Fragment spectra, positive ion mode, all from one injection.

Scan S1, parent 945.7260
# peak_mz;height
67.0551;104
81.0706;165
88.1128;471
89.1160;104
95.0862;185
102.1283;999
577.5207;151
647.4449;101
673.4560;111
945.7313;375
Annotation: Ion formula probably C59H102KO6+. Another ion of the same compound would help confirm this. Some main peaks are unassigned, so the spectrum may be mixed. Retention time: 980 s.

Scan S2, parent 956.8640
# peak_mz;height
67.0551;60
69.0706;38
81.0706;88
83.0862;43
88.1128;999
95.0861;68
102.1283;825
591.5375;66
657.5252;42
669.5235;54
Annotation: Ion formula probably C61H114NO6+. A better scan would help confirm this. Retention time: 981 s.
Annotated peaks: 591.5375 C38H71O4+; 95.0861 C7H11+; 83.0862 C6H11+; 81.0706 C6H9+; 67.0551 C5H7+

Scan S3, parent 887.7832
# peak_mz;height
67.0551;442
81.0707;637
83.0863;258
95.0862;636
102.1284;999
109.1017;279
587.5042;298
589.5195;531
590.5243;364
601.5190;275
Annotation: Ion formula probably C56H104NO6+. What was isolated is the M+1 isotope of that ion. Retention time: 979 s.

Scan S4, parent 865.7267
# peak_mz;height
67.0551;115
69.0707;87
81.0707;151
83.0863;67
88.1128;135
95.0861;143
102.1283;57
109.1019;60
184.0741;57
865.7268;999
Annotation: By mass alone: 109.1019 C8H13+, 102.1283 C6H16N+, 95.0861 C7H11+, 88.1128 C5H14N+, 83.0863 C6H11+, 81.0707 C6H9+, 69.0707 C5H9+, 67.0551 C5H7+. No formula scored well. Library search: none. Retention time: 980 s.

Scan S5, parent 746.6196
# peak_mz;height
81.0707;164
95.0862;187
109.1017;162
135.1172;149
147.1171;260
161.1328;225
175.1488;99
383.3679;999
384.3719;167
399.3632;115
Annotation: By mass alone: 161.1328 C12H17+, 147.1171 C11H15+, 135.1172 C10H15+, 109.1017 C8H13+, 95.0862 C7H11+, 81.0707 C6H9+. No formula scored well. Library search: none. Retention time: 979 s.

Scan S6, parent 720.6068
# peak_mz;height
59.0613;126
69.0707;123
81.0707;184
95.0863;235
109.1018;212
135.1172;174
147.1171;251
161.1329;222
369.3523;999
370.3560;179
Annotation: By mass alone: 161.1329 C12H17+, 147.1171 C11H15+, 135.1172 C10H15+, 109.1018 C8H13+, 95.0863 C7H11+, 81.0707 C6H9+, 69.0707 C5H9+, 59.0613 C2H7N2+. No formula scored well. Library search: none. Retention time: 978 s.

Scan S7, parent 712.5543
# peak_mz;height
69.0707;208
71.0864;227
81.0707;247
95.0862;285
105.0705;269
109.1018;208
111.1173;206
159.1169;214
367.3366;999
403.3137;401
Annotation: By mass alone: 159.1169 C12H15+, 111.1173 C8H15+, 109.1018 C8H13+, 105.0705 C8H9+, 95.0862 C7H11+, 81.0707 C6H9+, 71.0864 C5H11+, 69.0707 C5H9+. No formula scored well. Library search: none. Retention time: 979 s.

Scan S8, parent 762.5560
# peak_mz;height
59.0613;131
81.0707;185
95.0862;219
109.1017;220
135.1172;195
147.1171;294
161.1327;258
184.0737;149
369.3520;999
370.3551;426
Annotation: Ion formula probably C37H80NO14+. The call may need more than this one scan. Retention time: 980 s.
Annotated peaks: 369.3520 C27H45+; 161.1327 C12H17+; 147.1171 C11H15+; 135.1172 C10H15+; 109.1017 C8H13+; 95.0862 C7H11+; 81.0707 C6H9+
Structure candidates for C37H76O14 [M+NH4]+, most likely first: CCCCCCCCCCCOCCOCCOCCOCCOCCOCCOCCOCCOCCOCCOCCOCCOCCO, p=0.25; none of these, p=0.75

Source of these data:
Sample origin: Homo sapiens
Instrument: Q-Exactive
Preparation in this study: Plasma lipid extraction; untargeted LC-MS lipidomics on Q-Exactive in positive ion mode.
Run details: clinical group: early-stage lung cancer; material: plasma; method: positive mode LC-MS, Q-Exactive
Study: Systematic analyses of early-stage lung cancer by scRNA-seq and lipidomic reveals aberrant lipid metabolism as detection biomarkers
